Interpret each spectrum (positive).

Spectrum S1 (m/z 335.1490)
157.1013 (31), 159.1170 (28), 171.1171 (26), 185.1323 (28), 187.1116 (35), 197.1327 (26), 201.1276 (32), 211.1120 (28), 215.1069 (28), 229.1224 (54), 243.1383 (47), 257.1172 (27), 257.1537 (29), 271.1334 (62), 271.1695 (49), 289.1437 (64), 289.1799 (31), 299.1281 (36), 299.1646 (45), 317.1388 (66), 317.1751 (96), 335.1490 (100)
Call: Likely formula C18H22O6 ([M+H]+, ion C18H23O6+). Estimated probability 0.75. RT = 6.5 min.
Peaks:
  157.1013 = C12H13+
  159.1170 = C12H15+
  171.1171 = C13H15+
  185.1323 = C14H17+
  187.1116 = C13H15O+
  197.1327 = C15H17+
  201.1276 = C14H17O+
  211.1120 = C15H15O+
  215.1069 = C14H15O2+
  229.1224 = C15H17O2+
  243.1383 = C16H19O2+ (C2H4O4 lost)
  257.1172 = C16H17O3+ (C2H6O3 lost)
  257.1537 = C17H21O2+ (CH2O4 lost)
  271.1334 = C17H19O3+ (CH2O2 + H2O lost)
  289.1437 = C17H21O4+ (CH2O2 lost)
  299.1281 = C18H19O4+ (2 H2O lost)
  317.1388 = C18H21O5+ (H2O lost)
  335.1490 = C18H23O6+ precursor

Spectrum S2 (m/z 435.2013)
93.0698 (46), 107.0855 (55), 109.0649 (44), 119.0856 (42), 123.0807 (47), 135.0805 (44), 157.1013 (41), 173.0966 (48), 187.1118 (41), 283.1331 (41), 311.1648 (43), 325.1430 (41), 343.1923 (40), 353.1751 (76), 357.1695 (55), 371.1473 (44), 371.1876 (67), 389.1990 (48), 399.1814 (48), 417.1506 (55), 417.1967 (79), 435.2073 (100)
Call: Ion formula probably C23H31O8+. Estimated probability 0.90. RT = 6.5 min.
Peaks:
  93.0698 = C7H9+
  107.0855 = C8H11+
  109.0649 = C7H9O+
  119.0856 = C9H11+
  123.0807 = C8H11O+
  135.0805 = C9H11O+
  157.1013 = C12H13+
  173.0966 = C12H13O+
  187.1118 = C13H15O+
  283.1331 = C18H19O3+
  311.1648 = C20H23O3+
  325.1430 = C20H21O4+
  353.1751 = C22H25O4+ (CH6O4 lost)
  357.1695 = C21H25O5+ (C2H6O3 lost)
  399.1814 = C23H27O6+ (2 H2O lost)

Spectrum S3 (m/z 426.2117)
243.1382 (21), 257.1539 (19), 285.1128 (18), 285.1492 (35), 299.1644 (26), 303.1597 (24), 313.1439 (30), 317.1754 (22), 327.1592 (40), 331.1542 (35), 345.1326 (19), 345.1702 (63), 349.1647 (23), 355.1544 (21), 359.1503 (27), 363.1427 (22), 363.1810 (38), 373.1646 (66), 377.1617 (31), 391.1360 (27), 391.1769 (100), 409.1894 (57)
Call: Likely formula C21H28O8 ([M+NH4]+, ion C21H32NO8+). Estimated probability 0.96. RT = 6.5 min.
Peaks:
  243.1382 = C16H19O2+
  257.1539 = C17H21O2+
  285.1492 = C18H21O3+
  299.1644 = C19H23O3+
  303.1597 = C18H23O4+
  313.1439 = C19H21O4+
  317.1754 = C19H25O4+
  327.1592 = C20H23O4+ (CH9NO4 lost)
  331.1542 = C19H23O5+ (C2H9NO3 lost)
  345.1326 = C19H21O6+ (C2H11NO2 lost)
  345.1702 = C20H25O5+ (CH7NO3 lost)
  349.1647 = C19H25O6+ (C2H7NO2 lost)
  355.1544 = C21H23O5+ (H9NO3 lost)
  359.1503 = C20H23O6+ (CH9NO2 lost)
  363.1810 = C20H27O6+ (CH5NO2 lost)
  373.1646 = C21H25O6+ (2 H2O + NH3 lost)

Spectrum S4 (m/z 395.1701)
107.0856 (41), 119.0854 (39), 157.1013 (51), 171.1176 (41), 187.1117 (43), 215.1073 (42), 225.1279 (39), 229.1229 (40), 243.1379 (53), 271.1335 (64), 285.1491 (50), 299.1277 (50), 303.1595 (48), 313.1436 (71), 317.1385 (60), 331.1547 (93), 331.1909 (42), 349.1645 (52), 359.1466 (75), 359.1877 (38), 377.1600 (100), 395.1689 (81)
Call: Likely formula C20H26O8 ([M+H]+, ion C20H27O8+). Estimated probability 0.88. RT = 6.5 min.
Peaks:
  107.0856 = C8H11+
  119.0854 = C9H11+
  157.1013 = C12H13+
  171.1176 = C13H15+
  187.1117 = C13H15O+
  215.1073 = C14H15O2+
  225.1279 = C16H17O+
  229.1229 = C15H17O2+
  243.1379 = C16H19O2+
  271.1335 = C17H19O3+
  285.1491 = C18H21O3+
  299.1277 = C18H19O4+ (C2H8O4 lost)
  303.1595 = C18H23O4+ (C2H4O4 lost)
  313.1436 = C19H21O4+ (CH6O4 lost)
  317.1385 = C18H21O5+ (C2H6O3 lost)
  331.1547 = C19H23O5+ (CH2O2 + H2O lost)
  349.1645 = C19H25O6+ (CH2O2 lost)
  377.1600 = C20H25O7+ (H2O lost)
  395.1689 = C20H27O8+ precursor

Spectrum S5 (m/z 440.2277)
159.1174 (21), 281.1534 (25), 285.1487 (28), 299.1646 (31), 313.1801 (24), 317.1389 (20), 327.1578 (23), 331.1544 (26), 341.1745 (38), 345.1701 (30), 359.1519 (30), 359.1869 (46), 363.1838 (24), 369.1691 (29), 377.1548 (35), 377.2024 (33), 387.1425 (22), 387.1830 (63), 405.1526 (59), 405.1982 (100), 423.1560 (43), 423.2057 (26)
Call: The ion is C22H34NO8+. This scan alone may not settle the call. RT = 6.6 min

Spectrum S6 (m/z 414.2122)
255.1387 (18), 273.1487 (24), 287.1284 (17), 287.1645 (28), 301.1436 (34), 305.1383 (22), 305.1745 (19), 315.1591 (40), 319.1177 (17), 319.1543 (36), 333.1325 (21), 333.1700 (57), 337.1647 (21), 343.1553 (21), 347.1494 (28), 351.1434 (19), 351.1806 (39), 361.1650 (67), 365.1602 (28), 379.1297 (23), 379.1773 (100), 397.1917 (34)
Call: Likely formula C20H28O8 ([M+NH4]+, ion C20H32NO8+). Estimated probability 0.95. RT = 6.6 min.
Peaks:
  255.1387 = C17H19O2+
  273.1487 = C17H21O3+
  287.1284 = C17H19O4+
  287.1645 = C18H23O3+
  301.1436 = C18H21O4+
  305.1383 = C17H21O5+
  305.1745 = C18H25O4+
  315.1591 = C19H23O4+ (CH9NO4 lost)
  319.1177 = C17H19O6+ (C3H13NO2 lost)
  319.1543 = C18H23O5+ (C2H9NO3 lost)
  333.1700 = C19H25O5+ (CH7NO3 lost)
  337.1647 = C18H25O6+ (C2H7NO2 lost)
  343.1553 = C20H23O5+ (H9NO3 lost)
  347.1494 = C19H23O6+ (CH9NO2 lost)
  351.1434 = C18H23O7+ (C2H9NO lost)
  351.1806 = C19H27O6+ (CH5NO2 lost)
  361.1650 = C20H25O6+ (2 H2O + NH3 lost)
  365.1602 = C19H25O7+ (CH7NO lost)

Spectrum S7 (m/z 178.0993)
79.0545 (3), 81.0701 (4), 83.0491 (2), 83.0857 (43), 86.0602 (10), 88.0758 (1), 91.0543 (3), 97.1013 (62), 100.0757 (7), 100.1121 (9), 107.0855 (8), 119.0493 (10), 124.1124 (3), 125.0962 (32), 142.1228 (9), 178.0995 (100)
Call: Tentatively 8-chlorooctanamide, NC(=O)CCCCCCCCl (C8H16ClNO, [M+H]+). Likely class: Fatty Acyls. Estimated probability 0.64. RT = 6.7 min.
Structure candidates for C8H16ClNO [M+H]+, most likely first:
  8-chlorooctanamide, NC(=O)CCCCCCCCl, p=0.64
  something else, p=0.36
Peaks:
  79.0545 = C6H7+ (C2H10ClNO lost)
  81.0701 = C6H9+ (C2H8ClNO lost)
  83.0857 = C6H11+ (C2H6ClNO lost)
  86.0602 = C4H8NO+ (C4H9Cl lost)
  97.1013 = C7H13+ (CH4ClNO lost)
  100.0757 = C5H10NO+ (C3H7Cl lost)
  100.1121 = C6H14N+ (C2H3ClO lost)
  124.1124 = C8H14N+ (H3ClO lost)
  142.1228 = C8H16NO+ (HCl lost)
  178.0995 = C8H17ClNO+ precursor

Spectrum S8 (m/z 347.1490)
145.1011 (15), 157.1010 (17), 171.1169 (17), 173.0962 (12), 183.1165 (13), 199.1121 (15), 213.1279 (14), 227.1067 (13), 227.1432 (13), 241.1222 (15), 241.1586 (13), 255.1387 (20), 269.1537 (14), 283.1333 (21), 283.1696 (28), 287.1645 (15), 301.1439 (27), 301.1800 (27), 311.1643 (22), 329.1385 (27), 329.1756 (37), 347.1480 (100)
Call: Likely formula C19H22O6 ([M+H]+, ion C19H23O6+). Estimated probability 0.76. RT = 6.7 min.
Structure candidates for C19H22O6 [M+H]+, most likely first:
  Gibberellic acid, C=C1CC23CC1(O)CCC2C12C=CC(O)C(C)(C(=O)O1)C2C3C(=O)O, p=0.17
  Ponalactone A, CC(C)C1OC(=O)C=C2C1=CC1OC(=O)C3(C)C(O)C4OC4C2(C)C13, p=0.06
  something else, p=0.77
Peaks:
  145.1011 = C11H13+
  157.1010 = C12H13+
  171.1169 = C13H15+
  173.0962 = C12H13O+
  183.1165 = C14H15+
  199.1121 = C14H15O+
  213.1279 = C15H17O+
  227.1067 = C15H15O2+
  227.1432 = C16H19O+
  241.1222 = C16H17O2+
  241.1586 = C17H21O+
  255.1387 = C17H19O2+ (C2H4O4 lost)
  269.1537 = C18H21O2+ (CH2O4 lost)
  283.1333 = C18H19O3+ (CH2O2 + H2O lost)
  301.1439 = C18H21O4+ (CH2O2 lost)
  329.1385 = C19H21O5+ (H2O lost)
  347.1480 = C19H23O6+ precursor

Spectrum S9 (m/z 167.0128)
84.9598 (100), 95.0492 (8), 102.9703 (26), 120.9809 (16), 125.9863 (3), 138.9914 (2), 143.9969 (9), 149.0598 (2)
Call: Likely inorganic or metal-containing ion. Estimated probability 0.80. RT = 6.9 min

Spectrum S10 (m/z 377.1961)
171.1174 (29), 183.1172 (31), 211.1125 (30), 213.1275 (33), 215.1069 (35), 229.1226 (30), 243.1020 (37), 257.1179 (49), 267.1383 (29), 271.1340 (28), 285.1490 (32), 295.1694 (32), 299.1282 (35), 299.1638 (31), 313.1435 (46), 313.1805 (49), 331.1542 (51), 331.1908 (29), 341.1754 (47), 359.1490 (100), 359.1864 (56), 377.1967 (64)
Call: Likely formula C21H28O6 ([M+H]+, ion C21H29O6+). Estimated probability 0.83. RT = 6.9 min.
Structure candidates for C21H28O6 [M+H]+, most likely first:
  picrasin B, COC1=C(C)C2CC(=O)OC3CC4C(C)CC(O)C(=O)C4(C)C(C1=O)C32C, p=0.09
  COC1=CC(C)C2CC3OC(=O)CC4C(C)C(O)C(=O)C(C2(C)C1=O)C34C, p=0.05
  something else, p=0.86
Peaks:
  171.1174 = C13H15+
  183.1172 = C14H15+
  211.1125 = C15H15O+
  213.1275 = C15H17O+
  215.1069 = C14H15O2+
  229.1226 = C15H17O2+
  243.1020 = C15H15O3+
  257.1179 = C16H17O3+
  267.1383 = C18H19O2+
  271.1340 = C17H19O3+
  285.1490 = C18H21O3+ (C3H8O3 lost)
  295.1694 = C20H23O2+ (CH6O4 lost)
  299.1282 = C18H19O4+ (C3H10O2 lost)
  299.1638 = C19H23O3+ (C2H6O3 lost)
  313.1435 = C19H21O4+ (C2H8O2 lost)
  313.1805 = C20H25O3+ (CH2O2 + H2O lost)
  331.1542 = C19H23O5+ (C2H6O lost)
  331.1908 = C20H27O4+ (CH2O2 lost)
  341.1754 = C21H25O4+ (2 H2O lost)
  359.1864 = C21H27O5+ (H2O lost)
  377.1967 = C21H29O6+ precursor

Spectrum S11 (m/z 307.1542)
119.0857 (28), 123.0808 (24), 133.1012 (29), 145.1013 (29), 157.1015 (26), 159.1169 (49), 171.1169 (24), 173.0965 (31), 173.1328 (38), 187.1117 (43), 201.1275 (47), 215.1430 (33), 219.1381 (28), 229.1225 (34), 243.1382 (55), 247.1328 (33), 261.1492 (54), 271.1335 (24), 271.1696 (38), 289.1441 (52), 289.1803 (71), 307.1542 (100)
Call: Likely formula C17H22O5 ([M+H]+, ion C17H23O5+). Estimated probability 0.80. RT = 7.1 min.
Peaks:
  119.0857 = C9H11+
  123.0808 = C8H11O+
  133.1012 = C10H13+
  145.1013 = C11H13+
  157.1015 = C12H13+
  159.1169 = C12H15+
  171.1169 = C13H15+
  173.0965 = C12H13O+
  173.1328 = C13H17+
  187.1117 = C13H15O+
  201.1275 = C14H17O+
  215.1430 = C15H19O+ (C2H4O4 lost)
  219.1381 = C14H19O2+ (C3H4O3 lost)
  229.1225 = C15H17O2+ (C2H6O3 lost)
  243.1382 = C16H19O2+ (CH2O2 + H2O lost)
  247.1328 = C15H19O3+ (C2H4O2 lost)
  261.1492 = C16H21O3+ (CH2O2 lost)
  271.1335 = C17H19O3+ (2 H2O lost)
  289.1441 = C17H21O4+ (H2O lost)
  307.1542 = C17H23O5+ precursor

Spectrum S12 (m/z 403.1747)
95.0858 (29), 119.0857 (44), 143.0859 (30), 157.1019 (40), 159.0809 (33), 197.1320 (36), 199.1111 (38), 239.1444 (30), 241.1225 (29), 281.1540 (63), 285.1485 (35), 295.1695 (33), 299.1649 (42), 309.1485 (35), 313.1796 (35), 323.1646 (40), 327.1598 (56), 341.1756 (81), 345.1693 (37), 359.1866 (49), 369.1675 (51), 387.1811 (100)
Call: Likely metal adduct ion. Estimated probability 0.54. RT = 7.1 min

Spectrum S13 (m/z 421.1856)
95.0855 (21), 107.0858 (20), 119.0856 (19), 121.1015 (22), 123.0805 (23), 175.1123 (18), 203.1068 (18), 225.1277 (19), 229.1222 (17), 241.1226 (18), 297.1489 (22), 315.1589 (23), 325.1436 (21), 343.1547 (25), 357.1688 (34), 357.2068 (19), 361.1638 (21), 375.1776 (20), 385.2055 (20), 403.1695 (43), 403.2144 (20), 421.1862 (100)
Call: Likely formula C22H28O8 ([M+H]+, ion C22H29O8+). Estimated probability 0.83. RT = 7.1 min.
Structure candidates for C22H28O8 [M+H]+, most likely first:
  CC(=O)OC1C(=O)OC2CC3C(C)=CC(=O)C(O)C3(C)C3C4OCC23C1C(C)C4O (in silico), p=0.08
  CC(=O)OC1C(=O)OC2CC3C(C)=CC(=O)C(O)C3(C)C3C(=O)C(O)C(C)C1C23C (in silico), p=0.04
  something else, p=0.88
Peaks:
  95.0855 = C7H11+
  107.0858 = C8H11+
  119.0856 = C9H11+
  121.1015 = C9H13+
  123.0805 = C8H11O+
  175.1123 = C12H15O+
  203.1068 = C13H15O2+
  225.1277 = C16H17O+
  229.1222 = C15H17O2+
  241.1226 = C16H17O2+
  297.1489 = C19H21O3+
  315.1589 = C19H23O4+
  325.1436 = C20H21O4+ (C2H8O4 lost)
  343.1547 = C20H23O5+ (C2H6O3 lost)
  361.1638 = C20H25O6+ (C2H4O2 lost)
  421.1862 = C22H29O8+ precursor

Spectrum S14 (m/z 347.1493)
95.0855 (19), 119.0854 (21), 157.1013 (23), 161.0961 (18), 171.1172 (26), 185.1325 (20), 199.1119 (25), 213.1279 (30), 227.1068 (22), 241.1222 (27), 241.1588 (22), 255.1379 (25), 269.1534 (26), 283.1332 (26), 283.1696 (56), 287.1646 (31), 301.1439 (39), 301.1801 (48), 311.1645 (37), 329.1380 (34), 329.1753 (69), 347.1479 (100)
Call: Likely formula C19H22O6 ([M+H]+, ion C19H23O6+). Estimated probability 0.91. RT = 7.1 min.
Peaks:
  95.0855 = C7H11+
  119.0854 = C9H11+
  157.1013 = C12H13+
  161.0961 = C11H13O+
  171.1172 = C13H15+
  185.1325 = C14H17+
  199.1119 = C14H15O+
  213.1279 = C15H17O+
  227.1068 = C15H15O2+
  241.1222 = C16H17O2+
  241.1588 = C17H21O+
  255.1379 = C17H19O2+ (C2H4O4 lost)
  269.1534 = C18H21O2+ (CH2O4 lost)
  283.1332 = C18H19O3+ (CH2O2 + H2O lost)
  301.1439 = C18H21O4+ (CH2O2 lost)
  329.1380 = C19H21O5+ (H2O lost)
  347.1479 = C19H23O6+ precursor

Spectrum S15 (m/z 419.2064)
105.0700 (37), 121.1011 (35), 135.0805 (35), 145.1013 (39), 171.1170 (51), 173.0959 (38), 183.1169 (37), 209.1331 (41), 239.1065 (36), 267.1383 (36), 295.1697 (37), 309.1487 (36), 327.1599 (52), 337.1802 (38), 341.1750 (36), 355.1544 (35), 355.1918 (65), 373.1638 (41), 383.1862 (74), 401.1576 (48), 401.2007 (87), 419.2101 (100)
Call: Ion formula probably C23H31O7+. Estimated probability 0.90. RT = 7.1 min.
Peaks:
  105.0700 = C8H9+
  121.1011 = C9H13+
  135.0805 = C9H11O+
  145.1013 = C11H13+
  171.1170 = C13H15+
  173.0959 = C12H13O+
  183.1169 = C14H15+
  209.1331 = C16H17+
  239.1065 = C16H15O2+
  267.1383 = C18H19O2+
  295.1697 = C20H23O2+
  309.1487 = C20H21O3+
  327.1599 = C20H23O4+ (C3H8O3 lost)
  337.1802 = C22H25O3+ (CH6O4 lost)
  341.1750 = C21H25O4+ (C2H6O3 lost)
  355.1544 = C21H23O5+ (C2H8O2 lost)
  355.1918 = C22H27O4+ (CH2O2 + H2O lost)
  373.1638 = C21H25O6+ (C2H6O lost)
  383.1862 = C23H27O5+ (2 H2O lost)
  419.2101 = C23H31O7+ precursor

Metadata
Source given for the study: environmental samples
Mass spectrometer: Q Exactive
Sample: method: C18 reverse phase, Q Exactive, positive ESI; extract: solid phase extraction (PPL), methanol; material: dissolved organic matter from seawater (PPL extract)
Title: Lab ETNP 2017 and 2018
Repository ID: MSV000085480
